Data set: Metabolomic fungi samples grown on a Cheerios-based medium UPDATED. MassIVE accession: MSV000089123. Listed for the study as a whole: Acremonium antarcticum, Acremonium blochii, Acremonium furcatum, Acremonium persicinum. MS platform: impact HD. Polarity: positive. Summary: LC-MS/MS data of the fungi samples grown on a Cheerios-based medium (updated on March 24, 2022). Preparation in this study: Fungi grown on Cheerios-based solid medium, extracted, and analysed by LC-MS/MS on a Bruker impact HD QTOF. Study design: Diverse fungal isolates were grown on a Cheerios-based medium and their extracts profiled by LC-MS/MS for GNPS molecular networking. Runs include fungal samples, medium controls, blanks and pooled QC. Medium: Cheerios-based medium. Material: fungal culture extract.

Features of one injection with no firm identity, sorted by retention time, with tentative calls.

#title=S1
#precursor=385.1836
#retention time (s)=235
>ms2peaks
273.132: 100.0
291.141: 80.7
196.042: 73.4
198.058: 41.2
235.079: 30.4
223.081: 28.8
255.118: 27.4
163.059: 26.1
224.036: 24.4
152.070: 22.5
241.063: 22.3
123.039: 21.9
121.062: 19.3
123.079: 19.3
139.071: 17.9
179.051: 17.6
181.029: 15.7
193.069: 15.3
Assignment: Tentative composition C17H30NaO8+. Another ion of the same compound would help confirm this.

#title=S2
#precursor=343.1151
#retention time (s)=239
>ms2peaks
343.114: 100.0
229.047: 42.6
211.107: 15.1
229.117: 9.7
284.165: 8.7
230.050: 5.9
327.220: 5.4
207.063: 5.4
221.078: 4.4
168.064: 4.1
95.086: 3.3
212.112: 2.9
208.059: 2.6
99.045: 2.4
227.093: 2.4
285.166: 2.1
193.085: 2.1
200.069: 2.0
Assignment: Likely mycophenolic acid, COc1c(C)c2c(c(O)c1CC=C(C)CCC(=O)O)C(=O)OC2 or a close isomer (C17H20O6, [M+Na]+). Likely class: Isocoumarans.
Ranked candidates for C17H20O6 [M+Na]+: mycophenolic acid, COc1c(C)c2c(c(O)c1CC=C(C)CCC(=O)O)C(=O)OC2: 0.35 | COc1c(C)c2c(c(O)c1CC=C(C)CCC(=O)O)C(=O)CO2: 0.17 | CC(=CCc1c(O)c2c(c(C)c1CO)COC2=O)CCC(=O)O: 0.08 | COc1c(C)c2c(c(O)c1CC=C(C)CCC(=O)O)CC(=O)O2: 0.07 | COc1c(C)c2c(c(O)c1CCC(C)=CCC(=O)O)C(=O)OC2: 0.06 | other: 0.27
Assigned peaks: 95.086 = C7H11+ | 193.085 = C11H13O3+ | 207.063 = C11H11O4+ | 221.078 = C10H14NaO4+ | 229.047 = C11H10NaO4+ | 343.114 = precursor

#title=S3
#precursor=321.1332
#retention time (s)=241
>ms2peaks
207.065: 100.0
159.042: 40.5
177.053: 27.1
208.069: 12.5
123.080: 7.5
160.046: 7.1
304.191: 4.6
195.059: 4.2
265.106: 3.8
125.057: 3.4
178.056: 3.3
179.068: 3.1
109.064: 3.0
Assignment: [M+H]+ of C17H20O6, probably mycophenolic acid, COc1c(C)c2c(c(O)c1CC=C(C)CCC(=O)O)C(=O)OC2. Likely class: Isocoumarans.
Ranked candidates for C17H20O6 [M+H]+: mycophenolic acid, COc1c(C)c2c(c(O)c1CC=C(C)CCC(=O)O)C(=O)OC2: 0.80 | other: 0.20
Assigned peaks: 159.042 = C10H7O2+ | 177.053 = C10H9O3+ | 207.065 = C11H11O4+ (piece *Cc1c(O)c2c(c(C)c1OC)COC2=O)

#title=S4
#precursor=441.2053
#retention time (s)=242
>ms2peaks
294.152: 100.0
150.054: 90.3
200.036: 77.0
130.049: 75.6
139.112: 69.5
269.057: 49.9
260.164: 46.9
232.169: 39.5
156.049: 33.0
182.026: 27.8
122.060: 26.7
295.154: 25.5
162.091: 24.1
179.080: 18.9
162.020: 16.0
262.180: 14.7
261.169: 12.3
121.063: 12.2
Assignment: Low-mass fragments fit 139.112 C9H15O+, 130.049 C5H8NO3+, 122.060 C7H8NO+. No confident formula. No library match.

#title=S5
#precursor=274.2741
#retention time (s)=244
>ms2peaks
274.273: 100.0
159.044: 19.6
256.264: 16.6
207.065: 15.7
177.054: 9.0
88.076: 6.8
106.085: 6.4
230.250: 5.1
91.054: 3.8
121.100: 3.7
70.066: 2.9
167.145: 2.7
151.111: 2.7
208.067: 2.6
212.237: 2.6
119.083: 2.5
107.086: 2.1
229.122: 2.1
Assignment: Composition C16H36NO2+; not identified further. A better scan would help confirm this.

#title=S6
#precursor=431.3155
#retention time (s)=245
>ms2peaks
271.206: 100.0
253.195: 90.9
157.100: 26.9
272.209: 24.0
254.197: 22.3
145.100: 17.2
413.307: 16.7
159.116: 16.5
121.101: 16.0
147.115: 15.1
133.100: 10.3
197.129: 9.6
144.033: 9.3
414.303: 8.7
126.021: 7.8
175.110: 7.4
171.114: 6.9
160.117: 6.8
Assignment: Composition C27H43O4+; not identified further. A better scan would help confirm this.

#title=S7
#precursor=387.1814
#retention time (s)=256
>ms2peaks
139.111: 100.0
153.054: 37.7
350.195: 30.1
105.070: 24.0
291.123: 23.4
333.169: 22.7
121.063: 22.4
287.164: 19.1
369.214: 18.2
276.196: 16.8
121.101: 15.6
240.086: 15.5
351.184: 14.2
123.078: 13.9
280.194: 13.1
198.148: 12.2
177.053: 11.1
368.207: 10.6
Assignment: Tentative composition C22H27O6+. A better scan would help confirm this.
Ranked candidates for C22H26O6 [M+H]+: Cc1ccc(C2OC3COC(c4ccc(C)cc4)OC3C(C(O)CO)O2)cc1: 0.31 | Cc1cccc(C2OC3COC(c4cccc(C)c4)OC3C(C(O)CO)O2)c1: 0.06 | Cc1ccc(C2OC3COC(c4ccccc4C)OC3C(C(O)CO)O2)cc1: 0.04 | other: 0.59
Assigned peaks: 105.070 = C8H9+ | 121.101 = C9H13+ | 139.111 = C9H15O+ | 153.054 = C8H9O3+ | 287.164 = C18H23O3+ | 291.123 = C16H19O5+ loss of C6H8O | 333.169 = C19H25O5+ loss of C3H2O

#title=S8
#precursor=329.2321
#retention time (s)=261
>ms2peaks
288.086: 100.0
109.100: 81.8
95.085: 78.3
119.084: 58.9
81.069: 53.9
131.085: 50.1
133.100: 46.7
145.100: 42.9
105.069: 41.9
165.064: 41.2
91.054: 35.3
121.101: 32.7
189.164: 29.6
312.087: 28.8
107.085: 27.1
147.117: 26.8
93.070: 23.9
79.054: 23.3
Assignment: Ion C18H33O5+, likely [M+H]+ of C18H32O5; structure open.
Ranked candidates for C18H32O5 [M+H]+: CCCCCC1CCCCCC(O)CC(O)C(O)C=CC(=O)O1: 0.23 | Aspicilin, CC1CCCCCCCCCCC(O)C(O)C(O)C=CC(=O)O1: 0.03 | other: 0.74
Assigned peaks: 79.054 = C6H7+ | 81.069 = C6H9+ | 91.054 = C7H7+ | 93.070 = C7H9+ | 95.085 = C7H11+ | 105.069 = C8H9+ | 107.085 = C8H11+ | 109.100 = C8H13+ | 119.084 = C9H11+ | 121.101 = C9H13+ | 131.085 = C10H11+ | 133.100 = C10H13+ | 145.100 = C11H13+ | 147.117 = C11H15+

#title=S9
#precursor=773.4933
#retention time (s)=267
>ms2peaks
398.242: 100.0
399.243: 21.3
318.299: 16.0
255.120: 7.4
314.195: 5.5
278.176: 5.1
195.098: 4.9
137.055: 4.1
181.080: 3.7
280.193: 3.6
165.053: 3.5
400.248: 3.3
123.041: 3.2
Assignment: [2M+Na]+ of C21H33N3O3; best candidate, uncertain: CC(C)(C)C(=O)Nc1cc(NC(=O)C(C)(C)C)cc(NC(=O)C(C)(C)C)c1. Likely class: Benzene and substituted derivatives. Another ion of the same compound would help confirm this.
Assigned peaks: 318.299 = C18H40NO3+

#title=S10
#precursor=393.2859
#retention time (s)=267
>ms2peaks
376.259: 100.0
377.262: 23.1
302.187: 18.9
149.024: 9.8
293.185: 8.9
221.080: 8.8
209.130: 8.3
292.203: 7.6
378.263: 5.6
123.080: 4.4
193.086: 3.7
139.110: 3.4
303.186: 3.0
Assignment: [M+NH4]+ of C21H33N3O3; best candidate, uncertain: CC(C)(C)C(=O)Nc1cc(NC(=O)C(C)(C)C)cc(NC(=O)C(C)(C)C)c1. Likely class: Benzene and substituted derivatives.
Ranked candidates for C21H33N3O3 [M+NH4]+: CC(C)(C)C(=O)Nc1cc(NC(=O)C(C)(C)C)cc(NC(=O)C(C)(C)C)c1: 0.63 | N-[3,5-bis(2-methylbutanoylamino)phenyl]-2-methylbutanamide, CCC(C)C(=O)Nc1cc(NC(=O)C(C)CC)cc(NC(=O)C(C)CC)c1: 0.05 | other: 0.32
Assigned peaks: 149.024 = C8H5O3+ | 293.185 = C16H25N2O3+ | 302.187 = C19H26O3+• | 376.259 = C21H34N3O3+ loss of NH3

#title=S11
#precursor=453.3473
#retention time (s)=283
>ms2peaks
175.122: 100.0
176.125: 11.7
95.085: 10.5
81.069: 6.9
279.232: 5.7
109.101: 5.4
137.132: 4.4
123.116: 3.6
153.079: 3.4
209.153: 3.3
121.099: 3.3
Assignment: Tentative composition C29H45N2O2+.
Assigned peaks: 81.069 = C6H9+ | 95.085 = C7H11+ | 109.101 = C8H13+ | 137.132 = C10H17+ | 175.122 = C11H15N2+ | 279.232 = C18H31O2+

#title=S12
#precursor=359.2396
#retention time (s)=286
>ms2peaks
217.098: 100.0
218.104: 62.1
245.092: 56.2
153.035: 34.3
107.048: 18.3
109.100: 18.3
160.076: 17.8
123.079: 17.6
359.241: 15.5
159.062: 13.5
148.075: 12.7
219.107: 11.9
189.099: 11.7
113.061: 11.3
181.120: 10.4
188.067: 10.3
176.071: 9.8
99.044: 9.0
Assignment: Low-mass fragments fit 109.100 C8H13+, 99.044 C5H7O2+. No confident formula. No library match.

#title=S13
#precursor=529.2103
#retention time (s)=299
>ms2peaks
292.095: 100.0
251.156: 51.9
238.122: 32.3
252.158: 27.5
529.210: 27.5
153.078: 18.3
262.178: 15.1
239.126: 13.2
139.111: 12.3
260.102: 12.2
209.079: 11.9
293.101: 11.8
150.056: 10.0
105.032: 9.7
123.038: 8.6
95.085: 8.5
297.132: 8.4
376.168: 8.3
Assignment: [M+Na]+ of C32H30N2O4, probably Asperphenamate, O=C(NC(COC(=O)C(Cc1ccccc1)NC(=O)c1ccccc1)Cc1ccccc1)c1ccccc1. Likely class: Carboxylic acids and derivatives.
Ranked candidates for C32H30N2O4 [M+Na]+: Asperphenamate, O=C(NC(COC(=O)C(Cc1ccccc1)NC(=O)c1ccccc1)Cc1ccccc1)c1ccccc1: 0.83 | other: 0.17
Assigned peaks: 95.085 = C7H11+ | 105.032 = C7H5O+ benzoyl | 139.111 = C9H15O+ | 153.078 = C8H11NO2+• | 238.122 = C16H16NO+ (piece *CC(Cc1ccccc1)NC(=O)c1ccccc1) | 252.158 = C14H22NO3+ | 260.102 = C16H15NNaO+ | 292.095 = C18H14NO3+ | 376.168 = C27H22NO+ | 529.210 = precursor

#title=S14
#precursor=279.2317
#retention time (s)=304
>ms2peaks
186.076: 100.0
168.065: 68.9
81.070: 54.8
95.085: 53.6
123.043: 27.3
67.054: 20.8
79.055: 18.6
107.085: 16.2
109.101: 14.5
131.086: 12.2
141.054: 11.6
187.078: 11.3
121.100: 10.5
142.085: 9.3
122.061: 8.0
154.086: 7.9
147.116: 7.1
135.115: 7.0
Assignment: Composition C18H31O2+; not identified further.
Assigned peaks: 67.054 = C5H7+ | 79.055 = C6H7+ | 81.070 = C6H9+ | 95.085 = C7H11+ | 107.085 = C8H11+ | 109.101 = C8H13+ | 121.100 = C9H13+ | 147.116 = C11H15+

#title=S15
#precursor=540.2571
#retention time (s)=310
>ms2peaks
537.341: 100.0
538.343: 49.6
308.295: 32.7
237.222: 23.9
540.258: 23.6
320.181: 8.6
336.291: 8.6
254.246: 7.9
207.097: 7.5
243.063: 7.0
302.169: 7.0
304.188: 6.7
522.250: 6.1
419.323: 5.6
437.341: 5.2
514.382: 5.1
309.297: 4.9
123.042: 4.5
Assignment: Tentative composition C28H39NNaO8+. Another ion of the same compound would help confirm this. Some main peaks are unassigned, so the spectrum may be mixed.

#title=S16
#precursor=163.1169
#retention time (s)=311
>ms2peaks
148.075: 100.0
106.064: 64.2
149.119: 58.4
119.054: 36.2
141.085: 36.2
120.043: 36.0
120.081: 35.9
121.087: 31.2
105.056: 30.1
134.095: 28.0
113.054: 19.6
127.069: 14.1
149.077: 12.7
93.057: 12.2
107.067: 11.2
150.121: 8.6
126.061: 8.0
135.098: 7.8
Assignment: No confident formula. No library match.

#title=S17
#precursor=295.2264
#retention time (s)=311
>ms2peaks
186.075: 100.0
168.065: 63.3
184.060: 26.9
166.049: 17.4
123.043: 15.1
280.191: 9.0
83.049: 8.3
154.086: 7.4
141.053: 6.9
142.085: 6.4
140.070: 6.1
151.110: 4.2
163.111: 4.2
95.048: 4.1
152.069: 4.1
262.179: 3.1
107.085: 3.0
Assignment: Tentative composition C18H31O3+. Some main peaks are unassigned, so the spectrum may be mixed.

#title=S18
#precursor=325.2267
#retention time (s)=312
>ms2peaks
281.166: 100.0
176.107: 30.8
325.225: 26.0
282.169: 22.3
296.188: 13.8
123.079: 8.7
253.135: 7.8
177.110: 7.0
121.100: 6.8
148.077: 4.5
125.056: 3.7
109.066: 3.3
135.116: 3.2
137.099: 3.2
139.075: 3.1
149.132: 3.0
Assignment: Tentative composition C21H29N2O+. A better scan would help confirm this.

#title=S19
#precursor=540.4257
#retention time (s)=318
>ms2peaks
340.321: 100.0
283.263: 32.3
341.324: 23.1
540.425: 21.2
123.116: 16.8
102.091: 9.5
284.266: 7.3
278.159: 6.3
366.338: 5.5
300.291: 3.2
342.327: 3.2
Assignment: Composition C31H58NO6+; not identified further.

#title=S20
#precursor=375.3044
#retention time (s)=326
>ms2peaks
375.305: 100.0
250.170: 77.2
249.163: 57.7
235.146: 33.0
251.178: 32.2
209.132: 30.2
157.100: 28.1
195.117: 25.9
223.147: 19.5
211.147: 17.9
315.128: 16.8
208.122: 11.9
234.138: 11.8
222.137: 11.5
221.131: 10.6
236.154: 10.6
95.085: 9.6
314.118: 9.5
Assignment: Tentative formulas, best first: C28H39+, score 0.81. If C28H39+: assigned ions: 251.178 C19H23+, 249.163 C19H21+, 235.146 C18H19+, 223.147 C17H19+, 221.131 C17H17+, 211.147 C16H19+, 209.132 C16H17+, 195.117 C15H15+, 157.100 C12H13+, 95.085 C7H11+. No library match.

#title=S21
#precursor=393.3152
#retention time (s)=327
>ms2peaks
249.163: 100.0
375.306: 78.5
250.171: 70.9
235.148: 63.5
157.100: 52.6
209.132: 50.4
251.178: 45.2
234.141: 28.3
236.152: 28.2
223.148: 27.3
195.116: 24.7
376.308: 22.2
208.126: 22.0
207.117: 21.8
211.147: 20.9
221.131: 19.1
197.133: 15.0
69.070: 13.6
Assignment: Tentative composition C28H41O+.
Assigned peaks: 69.070 = C5H9+ | 157.100 = C12H13+ | 195.116 = C15H15+ | 209.132 = C16H17+ | 211.147 = C16H19+ | 221.131 = C17H17+ | 223.148 = C17H19+ | 235.148 = C18H19+ | 249.163 = C19H21+ | 250.171 = C19H22+• | 251.178 = C19H23+

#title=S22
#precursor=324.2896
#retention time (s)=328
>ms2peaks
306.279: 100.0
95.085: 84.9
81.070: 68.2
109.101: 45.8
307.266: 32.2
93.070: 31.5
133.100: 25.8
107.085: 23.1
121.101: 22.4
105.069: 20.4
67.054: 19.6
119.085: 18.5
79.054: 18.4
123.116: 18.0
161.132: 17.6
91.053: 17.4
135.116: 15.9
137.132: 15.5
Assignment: Composition C20H38NO2+; not identified further.
Assigned peaks: 67.054 = C5H7+ | 79.054 = C6H7+ | 81.070 = C6H9+ | 91.053 = C7H7+ | 93.070 = C7H9+ | 95.085 = C7H11+ | 105.069 = C8H9+ | 107.085 = C8H11+ | 109.101 = C8H13+ | 119.085 = C9H11+ | 121.101 = C9H13+ | 123.116 = C9H15+ | 133.100 = C10H13+ | 135.116 = C10H15+ | 137.132 = C10H17+ | 161.132 = C12H17+

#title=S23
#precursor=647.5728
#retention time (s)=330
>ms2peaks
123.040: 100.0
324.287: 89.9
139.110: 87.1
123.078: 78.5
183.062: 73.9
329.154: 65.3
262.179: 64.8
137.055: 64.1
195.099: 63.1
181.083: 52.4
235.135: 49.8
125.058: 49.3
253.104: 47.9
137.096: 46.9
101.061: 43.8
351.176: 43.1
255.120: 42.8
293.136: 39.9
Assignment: Tentative composition C40H75N2O4+. Another ion of the same compound would help confirm this.

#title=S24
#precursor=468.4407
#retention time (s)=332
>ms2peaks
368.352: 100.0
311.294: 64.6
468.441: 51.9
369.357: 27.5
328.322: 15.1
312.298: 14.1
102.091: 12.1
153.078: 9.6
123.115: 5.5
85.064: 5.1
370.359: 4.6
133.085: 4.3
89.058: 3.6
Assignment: Tentatively CCCCCCCCCCCCCCCCCC(=O)OCCN1C(C)(C)CC(O)CC1(C)C or a related isomer (C29H57NO3, [M+H]+). Likely class: Fatty Acyls.
Ranked candidates for C29H57NO3 [M+H]+: CCCCCCCCCCCCCCCCCC(=O)OCCN1C(C)(C)CC(O)CC1(C)C: 0.62 | other: 0.38
Assigned peaks: 85.064 = C5H9O+ | 102.091 = C5H12NO+ | 311.294 = C20H39O2+ | 368.352 = C23H46NO2+ | 468.441 = precursor

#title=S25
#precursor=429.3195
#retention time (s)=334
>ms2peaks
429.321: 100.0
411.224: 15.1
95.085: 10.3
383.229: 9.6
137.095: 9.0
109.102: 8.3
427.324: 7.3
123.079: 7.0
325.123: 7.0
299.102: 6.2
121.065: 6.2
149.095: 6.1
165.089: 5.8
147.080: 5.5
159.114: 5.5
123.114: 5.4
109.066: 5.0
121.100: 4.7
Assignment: Low-mass fragments fit 121.100 C9H13+, 121.065 C8H9O+, 95.085 C7H11+. No confident formula. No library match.
